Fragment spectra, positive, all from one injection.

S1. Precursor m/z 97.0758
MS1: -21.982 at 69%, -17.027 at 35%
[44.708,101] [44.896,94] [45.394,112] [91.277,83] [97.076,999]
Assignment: The ion is C5H9N2+. A better scan would help confirm this. tR 9.2 min. CE 50.

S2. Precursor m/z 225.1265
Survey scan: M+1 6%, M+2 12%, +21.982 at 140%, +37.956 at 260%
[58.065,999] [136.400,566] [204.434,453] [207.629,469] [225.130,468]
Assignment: The ion is C8H21N2O3S+. A better scan would help confirm this. Much of the strong signal is not assigned to this ion. tR 9.2 min. CE 50.

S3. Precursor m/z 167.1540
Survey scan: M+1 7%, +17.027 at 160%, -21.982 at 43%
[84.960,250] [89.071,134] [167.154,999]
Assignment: Best ion formula, uncertain: C10H19N2+. A better scan would help confirm this. tR 9.2 min. CE 50.

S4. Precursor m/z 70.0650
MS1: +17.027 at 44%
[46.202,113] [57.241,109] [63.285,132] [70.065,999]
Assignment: The ion is C4H8N+. Another ion of the same compound would help confirm this. tR 9.3 min. CE 50.

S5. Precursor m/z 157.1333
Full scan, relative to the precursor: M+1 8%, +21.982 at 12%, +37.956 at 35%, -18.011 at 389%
[42.249,671] [72.081,964](C4H10N+) [114.091,999](C6H12NO+)
Assignment: Ion C8H17N2O+, likely [M+H]+ of C8H16N2O; structure open. Confidence 0.85. tR 9.2 min. CE 50.

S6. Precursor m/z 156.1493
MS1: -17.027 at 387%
[58.065,283](C3H8N+) [72.967,304] [107.876,256] [111.092,335](C6H11N2+) [113.108,999](C6H13N2+)
Assignment: Ion C8H18N3+, likely [M+H]+ of C8H17N3; structure open. Confidence 0.89. tR 9.2 min. CE 50.
Chance of each structure for C8H17N3 [M+H]+: 1-Ethyl-3-(3-dimethylaminopropyl)carbodiimide, CCN=C=NCCCN(C)C (0.47); 1,4-dimethyl-3-propyl-5,6-dihydro-1,2,4-triazine, CCCC1=NN(C)CCN1C (0.05); not listed (0.48)

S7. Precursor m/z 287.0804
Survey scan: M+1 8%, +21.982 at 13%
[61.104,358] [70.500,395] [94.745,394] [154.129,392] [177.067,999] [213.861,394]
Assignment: Best ion formula, uncertain: C9H21O6P2+. Much of the strong signal is not assigned to this ion. tR 9.3 min. CE 50.

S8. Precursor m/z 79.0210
[61.011,136](C2H5S+) [62.238,84] [63.998,151] [67.400,91] [79.021,999](C2H7OS+ precursor)
Assignment: Likely Dimethyl sulfoxide, C[S+](C)[O-] (C2H6OS, [M+H]+). Confidence 0.89. tR 9.3 min. CE 50.
Chance of each structure for C2H6OS [M+H]+: Dimethyl sulfoxide, C[S+](C)[O-] (0.89); not listed (0.11)

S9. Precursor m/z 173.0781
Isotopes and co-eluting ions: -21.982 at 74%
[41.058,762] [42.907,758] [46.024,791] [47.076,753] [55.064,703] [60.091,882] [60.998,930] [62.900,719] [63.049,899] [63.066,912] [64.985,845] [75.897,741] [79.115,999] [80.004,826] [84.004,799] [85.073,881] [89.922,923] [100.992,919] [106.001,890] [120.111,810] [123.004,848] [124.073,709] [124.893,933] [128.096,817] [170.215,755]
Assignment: The ion is C6H14NaO4+. Another ion of the same compound would help confirm this. Much of the strong signal is not assigned to this ion. tR 9.2 min. CE 50.

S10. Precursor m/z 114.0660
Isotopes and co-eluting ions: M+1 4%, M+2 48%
[42.046,25] [43.018,41](C2H3O+) [44.049,968](C2H6N+) [50.037,29] [56.050,37] [58.065,48](C3H8N+) [70.065,48] [71.928,26] [72.081,190] [86.060,50] [86.071,99](C3H8N3+) [97.084,33] [105.929,27] [114.066,999](C4H8N3O+ precursor)
Assignment: Likely Creatinine, CN1CC(=O)NC1=N (C4H7N3O, [M+H]+). Confidence 0.87. tR 9.3 min. CE 50.
Chance of each structure for C4H7N3O [M+H]+: Creatinine, CN1CC(=O)NC1=N (0.87); not listed (0.13)

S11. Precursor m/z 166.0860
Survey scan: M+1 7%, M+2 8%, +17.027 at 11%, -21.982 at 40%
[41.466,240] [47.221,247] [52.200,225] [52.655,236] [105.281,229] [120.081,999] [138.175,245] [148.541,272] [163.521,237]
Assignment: The ion is C9H12NO2+. A better scan would help confirm this. Much of the strong signal is not assigned to this ion. tR 9.3 min. CE 50.

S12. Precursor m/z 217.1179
[64.294,134] [70.065,999](C4H8N+) [81.635,120] [134.684,115] [173.825,120]
Assignment: The ion is C9H17N2O4+. Likely class: Carboxylic acids and derivatives. A better scan would help confirm this. Confidence 0.98. The spectrum may be mixed. tR 9.2 min. CE 50.
Chance of each structure for C9H16N2O4 [M+H]+: 2,5-Bis(acetylamino)pentanoic acid, CC(=O)NCCCC(NC(C)=O)C(=O)O (0.27); not listed (0.73)

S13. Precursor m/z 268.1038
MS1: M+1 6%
[90.307,111] [110.292,96] [136.062,999](C5H6N5+) [142.424,106] [157.181,109]
Assignment: The ion is C10H14N5O4+. A better scan would help confirm this. Confidence 0.94. tR 9.3 min. CE 50.
Chance of each structure for C10H13N5O4 [M+H]+: 2-(hydroxymethyl)-5-(2-imino-1H-purin-9-yl)oxolane-3,4-diol, N=c1nc2c(c[nH]1)ncn2C1OC(CO)C(O)C1O (0.15); Adenosine, Nc1ncnc2c1ncn2C1OC(CO)C(O)C1O (0.05); Nc1nncc2c1ncn2C1OC(CO)C(O)C1O (0.04); not listed (0.76)

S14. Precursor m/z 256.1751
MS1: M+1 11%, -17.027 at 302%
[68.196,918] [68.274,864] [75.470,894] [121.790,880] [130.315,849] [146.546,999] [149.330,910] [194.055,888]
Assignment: Best ion formula, uncertain: C10H26NO6+. Another ion of the same compound would help confirm this. Much of the strong signal is not assigned to this ion. tR 9.2 min. CE 50.

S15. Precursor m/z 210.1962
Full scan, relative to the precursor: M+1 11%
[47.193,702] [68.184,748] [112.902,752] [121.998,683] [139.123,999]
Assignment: Best ion formula, uncertain: C12H24N3+. A better scan would help confirm this. Much of the strong signal is not assigned to this ion. tR 9.2 min. CE 50.

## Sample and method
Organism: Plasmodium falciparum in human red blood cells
MS platform: Thermo Orbitrap Exploris 240
Strain: PfD7-GFP
Dose: 41 µM
Material: red blood cells
Time: 8 h
Health: infected
Run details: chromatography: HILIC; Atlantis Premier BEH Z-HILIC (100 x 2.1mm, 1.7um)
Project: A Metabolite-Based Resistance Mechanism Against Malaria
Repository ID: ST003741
